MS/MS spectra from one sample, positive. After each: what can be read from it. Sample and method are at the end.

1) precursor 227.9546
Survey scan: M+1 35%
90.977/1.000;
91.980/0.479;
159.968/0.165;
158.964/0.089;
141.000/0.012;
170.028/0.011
Reads as inorganic or metal-containing ion. (p = 0.80). Eluted at 459 s. CE 57.

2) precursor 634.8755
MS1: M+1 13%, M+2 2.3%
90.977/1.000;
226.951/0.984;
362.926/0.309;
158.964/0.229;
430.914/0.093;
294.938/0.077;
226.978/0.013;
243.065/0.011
Reads as inorganic or metal-containing ion. (p = 0.80). Eluted at 460 s. CE 57.

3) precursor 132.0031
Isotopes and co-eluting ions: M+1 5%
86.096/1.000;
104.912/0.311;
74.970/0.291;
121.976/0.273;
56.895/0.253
Reads as inorganic or metal-containing ion. (p = 0.65). Eluted at 461 s. CE 57.

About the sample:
Organism or sample type: Homo sapiens
MS platform: Thermo Q Exactive HF hybrid Orbitrap
Treatment: mock infection (DMEM only)
Time: 4 days
Material: A549 cells
Strain: A549
Sample metadata: genotype: Human
Data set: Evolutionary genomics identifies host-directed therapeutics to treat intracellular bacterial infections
